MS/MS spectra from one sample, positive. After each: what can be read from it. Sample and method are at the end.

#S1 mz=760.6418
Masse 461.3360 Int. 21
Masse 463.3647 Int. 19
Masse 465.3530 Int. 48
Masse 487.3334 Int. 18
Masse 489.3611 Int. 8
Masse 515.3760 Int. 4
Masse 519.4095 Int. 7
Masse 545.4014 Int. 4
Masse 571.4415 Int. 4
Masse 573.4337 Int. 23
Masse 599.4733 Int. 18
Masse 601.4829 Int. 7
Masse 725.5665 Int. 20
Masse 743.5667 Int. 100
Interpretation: Composition C47H86NO6+; not identified further. A better scan would help confirm this. Much of the strong signal is not assigned to this ion. RT = 24.9 min

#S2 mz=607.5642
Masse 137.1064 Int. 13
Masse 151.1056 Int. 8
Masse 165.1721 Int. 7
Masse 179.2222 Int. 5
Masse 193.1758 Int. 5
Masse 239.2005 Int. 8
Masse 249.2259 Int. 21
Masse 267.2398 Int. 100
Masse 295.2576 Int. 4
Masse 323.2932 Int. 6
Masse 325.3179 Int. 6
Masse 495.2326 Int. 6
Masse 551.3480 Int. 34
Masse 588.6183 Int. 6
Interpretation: Composition C39H75O4+; not identified further. A better scan would help confirm this. RT = 24.9 min

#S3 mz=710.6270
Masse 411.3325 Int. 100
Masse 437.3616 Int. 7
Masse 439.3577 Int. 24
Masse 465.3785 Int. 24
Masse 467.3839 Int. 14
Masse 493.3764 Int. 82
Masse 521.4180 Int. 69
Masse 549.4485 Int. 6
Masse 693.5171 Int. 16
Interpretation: Tentative composition C43H84NO6+. Much of the strong signal is not assigned to this ion. RT = 25.1 min

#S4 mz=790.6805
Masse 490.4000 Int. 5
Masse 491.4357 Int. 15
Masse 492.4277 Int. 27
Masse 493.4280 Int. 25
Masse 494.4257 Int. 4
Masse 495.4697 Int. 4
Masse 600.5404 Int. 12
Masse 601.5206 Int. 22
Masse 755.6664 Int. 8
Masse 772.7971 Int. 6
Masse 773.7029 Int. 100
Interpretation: Tentative composition C49H90NO6+. The selected precursor is its M+2 isotope peak. RT = 25.4 min

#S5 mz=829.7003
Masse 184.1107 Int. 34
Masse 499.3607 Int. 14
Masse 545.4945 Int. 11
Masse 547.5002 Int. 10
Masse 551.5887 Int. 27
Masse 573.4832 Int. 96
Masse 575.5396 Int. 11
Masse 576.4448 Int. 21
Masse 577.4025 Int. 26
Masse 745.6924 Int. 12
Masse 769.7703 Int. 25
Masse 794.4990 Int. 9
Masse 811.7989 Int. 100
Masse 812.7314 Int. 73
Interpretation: Composition C51H93N2O6+; not identified further. Another ion of the same compound would help confirm this. RT = 25.4 min

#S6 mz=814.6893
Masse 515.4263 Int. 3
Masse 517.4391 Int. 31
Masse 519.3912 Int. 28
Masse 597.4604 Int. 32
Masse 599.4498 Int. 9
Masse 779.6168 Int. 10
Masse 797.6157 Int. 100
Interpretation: Tentative composition C51H92NO6+. Much of the strong signal is not assigned to this ion. RT = 25.5 min

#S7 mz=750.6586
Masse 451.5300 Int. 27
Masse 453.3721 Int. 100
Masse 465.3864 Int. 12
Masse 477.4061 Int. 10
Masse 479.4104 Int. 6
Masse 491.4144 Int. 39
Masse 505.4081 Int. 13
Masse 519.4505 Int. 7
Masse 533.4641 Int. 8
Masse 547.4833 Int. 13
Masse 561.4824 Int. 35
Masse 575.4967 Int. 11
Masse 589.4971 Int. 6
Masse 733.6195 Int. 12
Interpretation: Composition C46H88NO6+; not identified further. A better scan would help confirm this. RT = 25.5 min

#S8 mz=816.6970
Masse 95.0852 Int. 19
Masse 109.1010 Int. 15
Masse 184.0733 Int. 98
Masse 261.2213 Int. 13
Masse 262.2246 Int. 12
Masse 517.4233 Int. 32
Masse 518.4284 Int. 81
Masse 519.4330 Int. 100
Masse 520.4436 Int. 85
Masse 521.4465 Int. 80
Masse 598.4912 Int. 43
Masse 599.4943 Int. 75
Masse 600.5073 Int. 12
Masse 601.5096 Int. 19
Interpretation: Fragments with one fitting formula: 109.1010 C8H13+, 95.0852 C7H11+. Formula: undetermined. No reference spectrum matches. RT = 25.6 min

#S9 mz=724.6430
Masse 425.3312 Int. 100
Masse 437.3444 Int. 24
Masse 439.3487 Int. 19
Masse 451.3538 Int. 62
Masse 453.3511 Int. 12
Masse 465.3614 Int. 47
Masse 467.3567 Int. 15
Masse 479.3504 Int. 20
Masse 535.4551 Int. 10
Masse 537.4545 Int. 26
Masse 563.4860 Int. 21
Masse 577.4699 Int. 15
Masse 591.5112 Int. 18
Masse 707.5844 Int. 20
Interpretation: Composition C44H86NO6+; not identified further. A better scan would help confirm this. Much of the strong signal is not assigned to this ion. RT = 25.6 min

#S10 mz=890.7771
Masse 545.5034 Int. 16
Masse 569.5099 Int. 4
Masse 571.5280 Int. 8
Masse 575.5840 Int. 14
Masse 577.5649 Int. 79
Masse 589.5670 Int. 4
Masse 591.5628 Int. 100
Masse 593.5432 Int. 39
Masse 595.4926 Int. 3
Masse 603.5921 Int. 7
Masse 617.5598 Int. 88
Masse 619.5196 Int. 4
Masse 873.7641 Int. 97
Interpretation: Tentative composition C55H104NO7+. A better scan would help confirm this. RT = 25.7 min

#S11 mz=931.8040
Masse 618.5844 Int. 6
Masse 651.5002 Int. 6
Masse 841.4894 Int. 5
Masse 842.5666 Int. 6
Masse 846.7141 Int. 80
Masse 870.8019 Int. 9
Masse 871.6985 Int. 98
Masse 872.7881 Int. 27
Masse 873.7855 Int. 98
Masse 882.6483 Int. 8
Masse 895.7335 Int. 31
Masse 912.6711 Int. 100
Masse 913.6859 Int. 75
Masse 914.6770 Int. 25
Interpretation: Tentative composition C57H107N2O7+. Another ion of the same compound would help confirm this. RT = 25.7 min

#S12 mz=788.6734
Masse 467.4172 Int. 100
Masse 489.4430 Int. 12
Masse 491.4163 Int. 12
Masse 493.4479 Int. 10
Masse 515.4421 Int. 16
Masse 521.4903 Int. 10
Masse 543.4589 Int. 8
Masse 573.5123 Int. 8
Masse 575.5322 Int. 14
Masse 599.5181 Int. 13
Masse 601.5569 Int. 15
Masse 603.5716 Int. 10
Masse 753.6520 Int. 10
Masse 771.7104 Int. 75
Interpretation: Tentative composition C49H90NO6+. RT = 25.7 min

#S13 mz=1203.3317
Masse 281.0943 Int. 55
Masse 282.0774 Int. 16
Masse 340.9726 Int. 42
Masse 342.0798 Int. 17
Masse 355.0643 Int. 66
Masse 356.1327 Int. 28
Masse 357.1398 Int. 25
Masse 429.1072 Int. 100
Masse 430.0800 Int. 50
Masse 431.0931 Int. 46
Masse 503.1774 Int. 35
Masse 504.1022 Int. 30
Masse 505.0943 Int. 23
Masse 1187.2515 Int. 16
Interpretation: Reads as siloxane background ion. A better scan would help confirm this. RT = 25.7 min

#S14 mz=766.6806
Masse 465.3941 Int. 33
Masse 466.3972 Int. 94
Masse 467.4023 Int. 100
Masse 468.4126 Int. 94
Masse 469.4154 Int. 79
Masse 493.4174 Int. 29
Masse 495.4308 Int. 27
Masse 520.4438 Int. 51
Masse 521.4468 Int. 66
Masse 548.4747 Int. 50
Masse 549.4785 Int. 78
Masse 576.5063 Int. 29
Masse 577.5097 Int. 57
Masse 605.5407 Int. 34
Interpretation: Composition C47H90NO6+; not identified further. The selected precursor is its M+2 isotope peak. RT = 25.8 min

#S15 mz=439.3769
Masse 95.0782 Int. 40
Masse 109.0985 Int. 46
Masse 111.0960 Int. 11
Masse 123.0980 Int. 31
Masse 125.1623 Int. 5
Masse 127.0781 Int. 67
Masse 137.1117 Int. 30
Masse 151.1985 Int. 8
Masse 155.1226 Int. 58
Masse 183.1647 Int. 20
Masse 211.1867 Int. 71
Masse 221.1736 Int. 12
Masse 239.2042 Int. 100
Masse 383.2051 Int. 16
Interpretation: Tentative composition C27H51O4+. A better scan would help confirm this. Much of the strong signal is not assigned to this ion. RT = 25.9 min

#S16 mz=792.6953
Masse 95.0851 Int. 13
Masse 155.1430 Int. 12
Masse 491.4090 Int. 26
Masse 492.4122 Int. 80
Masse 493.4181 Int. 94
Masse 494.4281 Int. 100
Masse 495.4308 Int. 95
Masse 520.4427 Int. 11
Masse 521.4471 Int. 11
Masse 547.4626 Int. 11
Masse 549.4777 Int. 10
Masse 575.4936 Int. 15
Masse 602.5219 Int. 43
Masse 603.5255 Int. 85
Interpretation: Fragments with one fitting formula: 155.1430 C10H19O+, 95.0851 C7H11+. Formula: undetermined. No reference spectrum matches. RT = 25.9 min

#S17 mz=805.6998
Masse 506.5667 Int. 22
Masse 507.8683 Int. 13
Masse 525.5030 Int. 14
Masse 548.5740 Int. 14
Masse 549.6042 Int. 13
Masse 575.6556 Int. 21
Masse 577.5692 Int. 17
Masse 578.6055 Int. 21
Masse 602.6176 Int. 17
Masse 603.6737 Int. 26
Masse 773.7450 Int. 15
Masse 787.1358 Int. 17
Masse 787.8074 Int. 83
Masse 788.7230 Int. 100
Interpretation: Tentative composition C49H93N2O6+. Another ion of the same compound would help confirm this. RT = 25.9 min

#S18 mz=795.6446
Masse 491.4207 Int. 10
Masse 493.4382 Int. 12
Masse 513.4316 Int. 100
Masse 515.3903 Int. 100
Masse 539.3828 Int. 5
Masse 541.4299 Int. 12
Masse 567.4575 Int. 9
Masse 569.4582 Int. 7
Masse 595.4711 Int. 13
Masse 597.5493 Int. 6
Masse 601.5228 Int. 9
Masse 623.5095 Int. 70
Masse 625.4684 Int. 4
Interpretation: Tentative composition C49H88NaO6+. A better scan would help confirm this. RT = 26.0 min

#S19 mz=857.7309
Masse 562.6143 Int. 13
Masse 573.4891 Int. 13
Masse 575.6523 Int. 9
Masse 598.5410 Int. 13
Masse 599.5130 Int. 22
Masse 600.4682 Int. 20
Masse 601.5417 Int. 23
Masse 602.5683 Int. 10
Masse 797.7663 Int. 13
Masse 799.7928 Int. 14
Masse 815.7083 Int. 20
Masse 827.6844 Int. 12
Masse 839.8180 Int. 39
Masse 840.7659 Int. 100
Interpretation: Tentative composition C53H97N2O6+. Another ion of the same compound would help confirm this. RT = 26.1 min

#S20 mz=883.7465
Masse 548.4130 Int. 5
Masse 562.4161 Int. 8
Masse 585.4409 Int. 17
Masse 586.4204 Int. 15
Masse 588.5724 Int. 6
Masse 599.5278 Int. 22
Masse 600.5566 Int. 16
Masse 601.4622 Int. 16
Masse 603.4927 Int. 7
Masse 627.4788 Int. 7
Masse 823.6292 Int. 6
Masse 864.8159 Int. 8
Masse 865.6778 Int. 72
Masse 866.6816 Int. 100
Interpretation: Tentative composition C55H99N2O6+. Another ion of the same compound would help confirm this. RT = 26.2 min

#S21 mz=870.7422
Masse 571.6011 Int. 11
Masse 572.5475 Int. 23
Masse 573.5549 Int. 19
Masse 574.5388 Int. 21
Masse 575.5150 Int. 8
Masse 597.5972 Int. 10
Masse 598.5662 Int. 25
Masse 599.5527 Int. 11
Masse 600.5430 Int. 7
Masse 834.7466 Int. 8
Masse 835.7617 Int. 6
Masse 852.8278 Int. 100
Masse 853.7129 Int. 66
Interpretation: Tentative composition C55H98NO6+. The selected precursor is its M+2 isotope peak. RT = 26.2 min

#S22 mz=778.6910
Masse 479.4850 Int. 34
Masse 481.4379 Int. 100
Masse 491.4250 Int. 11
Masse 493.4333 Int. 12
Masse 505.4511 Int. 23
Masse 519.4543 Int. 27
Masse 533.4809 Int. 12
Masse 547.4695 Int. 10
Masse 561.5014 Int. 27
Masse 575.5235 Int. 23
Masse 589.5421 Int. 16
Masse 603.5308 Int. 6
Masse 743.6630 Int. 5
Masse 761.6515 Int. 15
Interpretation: Tentative composition C48H92NO6+. RT = 26.2 min

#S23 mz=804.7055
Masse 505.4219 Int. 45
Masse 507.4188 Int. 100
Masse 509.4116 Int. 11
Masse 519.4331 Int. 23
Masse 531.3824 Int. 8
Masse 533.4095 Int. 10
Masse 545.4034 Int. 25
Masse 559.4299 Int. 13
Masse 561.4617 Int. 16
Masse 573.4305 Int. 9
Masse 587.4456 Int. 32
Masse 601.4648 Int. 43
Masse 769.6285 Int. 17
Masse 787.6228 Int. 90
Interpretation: Tentative composition C50H94NO6+. Much of the strong signal is not assigned to this ion. RT = 26.2 min

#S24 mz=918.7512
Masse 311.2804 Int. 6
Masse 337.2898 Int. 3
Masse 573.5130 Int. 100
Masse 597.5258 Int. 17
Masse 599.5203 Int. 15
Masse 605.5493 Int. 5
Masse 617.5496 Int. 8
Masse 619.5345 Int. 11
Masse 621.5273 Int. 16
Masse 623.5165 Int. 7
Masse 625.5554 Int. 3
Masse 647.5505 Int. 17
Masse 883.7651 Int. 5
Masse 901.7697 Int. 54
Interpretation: Tentative composition C59H100NO6+. Class: Glycerolipids. RT = 26.3 min.
Peak formulas, by exact mass: 573.5130: C37H67NO3+• | 599.5203: C43H67O+ | 605.5493: C39H73O4+ | 617.5496: C40H73O4+

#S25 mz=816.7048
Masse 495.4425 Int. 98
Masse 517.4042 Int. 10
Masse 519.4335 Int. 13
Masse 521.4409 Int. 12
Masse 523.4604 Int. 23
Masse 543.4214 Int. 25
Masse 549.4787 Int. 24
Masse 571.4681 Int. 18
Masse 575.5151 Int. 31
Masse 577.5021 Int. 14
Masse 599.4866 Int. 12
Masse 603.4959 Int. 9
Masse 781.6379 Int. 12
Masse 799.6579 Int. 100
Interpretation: Composition C51H94NO6+; not identified further. RT = 26.3 min

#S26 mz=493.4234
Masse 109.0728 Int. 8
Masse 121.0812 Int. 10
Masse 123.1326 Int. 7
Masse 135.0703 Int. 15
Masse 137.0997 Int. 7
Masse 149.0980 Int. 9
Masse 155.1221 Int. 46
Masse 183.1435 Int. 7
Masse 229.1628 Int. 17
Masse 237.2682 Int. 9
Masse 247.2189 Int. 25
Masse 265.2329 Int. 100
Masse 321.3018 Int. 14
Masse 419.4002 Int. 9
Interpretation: Composition C31H57O4+; not identified further. A better scan would help confirm this. Much of the strong signal is not assigned to this ion. RT = 26.5 min

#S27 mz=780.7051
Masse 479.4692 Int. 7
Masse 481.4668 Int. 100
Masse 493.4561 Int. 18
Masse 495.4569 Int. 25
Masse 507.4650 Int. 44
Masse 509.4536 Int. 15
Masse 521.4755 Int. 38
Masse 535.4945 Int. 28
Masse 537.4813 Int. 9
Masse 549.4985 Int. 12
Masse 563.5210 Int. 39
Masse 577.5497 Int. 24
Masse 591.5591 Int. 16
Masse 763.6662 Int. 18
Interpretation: Composition C48H94NO6+; not identified further. A better scan would help confirm this. RT = 26.7 min

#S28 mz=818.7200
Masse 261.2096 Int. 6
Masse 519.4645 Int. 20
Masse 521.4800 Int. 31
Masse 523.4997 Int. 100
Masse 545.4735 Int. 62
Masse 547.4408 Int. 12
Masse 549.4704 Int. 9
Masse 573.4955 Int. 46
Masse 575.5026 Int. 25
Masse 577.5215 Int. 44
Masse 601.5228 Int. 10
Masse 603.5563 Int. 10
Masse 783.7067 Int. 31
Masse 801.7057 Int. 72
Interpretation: Composition C51H96NO6+; not identified further. RT = 26.8 min

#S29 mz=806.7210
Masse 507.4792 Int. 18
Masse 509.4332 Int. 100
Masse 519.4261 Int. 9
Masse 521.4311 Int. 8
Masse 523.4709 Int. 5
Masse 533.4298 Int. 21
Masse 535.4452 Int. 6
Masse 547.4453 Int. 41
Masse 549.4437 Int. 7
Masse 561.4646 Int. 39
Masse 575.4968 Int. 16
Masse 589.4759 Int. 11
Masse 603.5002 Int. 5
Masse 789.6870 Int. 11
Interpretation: Tentative composition C50H96NO6+. Much of the strong signal is not assigned to this ion. RT = 26.8 min

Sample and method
Sample origin: Homo sapiens
Preparation in this study: Modified Folch chloroform/methanol extraction of 25 µL plasma; reversed-phase CSH C18 LC with positive ESI on an LTQ Orbitrap Velos; Agilent 6560 IM-QTOF also used.
Sample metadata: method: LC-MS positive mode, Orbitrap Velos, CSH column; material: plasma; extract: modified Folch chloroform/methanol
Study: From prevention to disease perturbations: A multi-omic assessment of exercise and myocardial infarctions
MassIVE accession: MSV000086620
